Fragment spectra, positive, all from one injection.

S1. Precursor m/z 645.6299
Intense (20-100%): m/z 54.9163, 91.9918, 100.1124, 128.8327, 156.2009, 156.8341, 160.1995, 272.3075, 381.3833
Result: Tentatively N-[6-[[(Z)-octadec-9-enoyl]amino]hexyl]octadec-9-enamide, CCCCCCCCC=CCCCCCCCC(=O)NCCCCCCNC(=O)CCCCCCCC=CCCCCCCCC or a related isomer (C42H80N2O2, [M+H]+). Some main peaks are unassigned, so the spectrum may be mixed. Retention 831 s.

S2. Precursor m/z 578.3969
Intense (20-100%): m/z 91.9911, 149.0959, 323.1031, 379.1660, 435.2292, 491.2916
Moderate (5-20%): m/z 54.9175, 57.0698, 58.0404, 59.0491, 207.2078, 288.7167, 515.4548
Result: Fragments with one fitting formula: 59.0491 C3H7O+, 57.0698 C4H9+. Retention 852 s.

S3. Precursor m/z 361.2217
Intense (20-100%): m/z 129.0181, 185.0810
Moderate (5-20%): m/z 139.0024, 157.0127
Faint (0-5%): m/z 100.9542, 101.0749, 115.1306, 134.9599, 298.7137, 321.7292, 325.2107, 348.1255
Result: [M+H]+ of C18H32O7; probably Tributyl citrate, CCCCOC(=O)CC(O)(CC(=O)OCCCC)C(=O)OCCCC or a near isomer. Likely class: Carboxylic acids and derivatives. Retention 835 s.
Peak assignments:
  129.0181 = C5H5O4+
  157.0127 = C6H5O5+
  185.0810 = C9H13O4+ (C9H20O3 lost)
Structure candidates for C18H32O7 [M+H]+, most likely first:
  40% Tributyl citrate, CCCCOC(=O)CC(O)(CC(=O)OCCCC)C(=O)OCCCC
  5% tris(2-methylpropyl) 2-hydroxypropane-1,2,3-tricarboxylate, CC(C)COC(=O)CC(O)(CC(=O)OCC(C)C)C(=O)OCC(C)C
  55% something else

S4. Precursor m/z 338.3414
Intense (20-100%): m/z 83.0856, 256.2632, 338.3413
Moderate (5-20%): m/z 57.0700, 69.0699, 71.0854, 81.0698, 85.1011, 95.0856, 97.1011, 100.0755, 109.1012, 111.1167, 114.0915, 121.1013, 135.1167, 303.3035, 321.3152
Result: C22H44NO+; most likely C22H43NO as [M+H]+. No structure assigned. Retention 857 s.
Peak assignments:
  57.0700 = C4H9+
  69.0699 = C5H9+
  71.0854 = C5H11+
  81.0698 = C6H9+
  83.0856 = C6H11+
  85.1011 = C6H13+
  95.0856 = C7H11+
  97.1011 = C7H13+
  100.0755 = C5H10NO+
  109.1012 = C8H13+
  111.1167 = C8H15+
  114.0915 = C6H12NO+
  121.1013 = C9H13+
  135.1167 = C10H15+
  256.2632 = C16H34NO+ (C6H10 lost)
  303.3035 = C22H39+ (H2O + NH3 lost)
  321.3152 = C22H41O+ (NH3 lost)
  338.3413 = C22H44NO+ precursor

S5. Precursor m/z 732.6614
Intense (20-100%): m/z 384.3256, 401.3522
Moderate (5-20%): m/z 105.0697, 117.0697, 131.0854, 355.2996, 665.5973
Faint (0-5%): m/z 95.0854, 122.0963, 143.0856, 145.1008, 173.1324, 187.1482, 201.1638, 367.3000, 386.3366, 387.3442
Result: Tentative formulas, best first: C45H86N3O4+ 0.17. Fragments with one fitting formula: 131.0854 C10H11+, 117.0697 C9H9+, 105.0697 C8H9+. Retention 848 s.

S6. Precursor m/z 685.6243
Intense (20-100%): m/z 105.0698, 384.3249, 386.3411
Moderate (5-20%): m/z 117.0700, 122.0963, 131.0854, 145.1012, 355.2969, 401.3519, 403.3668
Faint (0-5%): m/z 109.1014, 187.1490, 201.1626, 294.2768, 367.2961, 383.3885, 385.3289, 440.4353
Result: Tentative composition C44H81N2O3+. Retention 852 s.
Peak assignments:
  105.0698 = C8H9+
  117.0700 = C9H9+
  122.0963 = C8H12N+
  131.0854 = C10H11+
  145.1012 = C11H13+
  187.1490 = C14H19+
  355.2969 = C20H39N2O3+
  383.3885 = C25H51O2+
  384.3249 = C26H42NO+
  386.3411 = C26H44NO+
  401.3519 = C26H45N2O+
  403.3668 = C26H47N2O+
Structure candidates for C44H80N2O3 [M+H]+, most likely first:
  15% CCCCCCCCCCCCCCCCCC(=O)NCc1cccc(CNC(=O)CCCCCCCCCCC(O)CCCCCC)c1
  4% CCCCCCCCCCCCCCCCCC(=O)NCc1ccc(CNC(=O)CCCCCCCCCCC(O)CCCCCC)cc1 (in silico)
  81% something else

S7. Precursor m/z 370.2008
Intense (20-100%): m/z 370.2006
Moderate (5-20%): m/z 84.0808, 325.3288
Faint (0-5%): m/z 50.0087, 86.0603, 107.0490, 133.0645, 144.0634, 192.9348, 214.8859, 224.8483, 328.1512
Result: Tentative composition C22H28NO4+. The call may need more than this one scan. Retention 847 s.

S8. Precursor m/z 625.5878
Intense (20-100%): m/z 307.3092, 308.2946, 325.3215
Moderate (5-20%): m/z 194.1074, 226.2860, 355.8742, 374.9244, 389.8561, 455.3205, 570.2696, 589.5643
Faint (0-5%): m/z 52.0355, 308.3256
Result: Tentatively CCCCCCC(O)CCCCCCCCCCC(=O)NCCNC(=O)CCCCCCCCCCC(O)CCCCCC or a related isomer (C38H76N2O4, [M+H]+). Likely class: Fatty Acyls. Retention 847 s.
Peak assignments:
  307.3092 = C20H39N2+
  308.2946 = C20H38NO+
  325.3215 = C20H41N2O+
  589.5643 = C38H73N2O2+ (2 H2O lost)
Structure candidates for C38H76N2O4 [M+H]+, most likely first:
  53% CCCCCCC(O)CCCCCCCCCCC(=O)NCCNC(=O)CCCCCCCCCCC(O)CCCCCC
  47% something else

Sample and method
Sample origin: Homo sapiens
Instrument: Thermo Q Exactive Orbitrap
Run details: time: 24 hours; strain: A549; material: lung cancer cells; genotype: wild type; method: reversed phase C30, positive mode; chromatography: Reversed phase; Phenomenex Kinetex C18 (150 x 2.1mm,2.6um)
Title: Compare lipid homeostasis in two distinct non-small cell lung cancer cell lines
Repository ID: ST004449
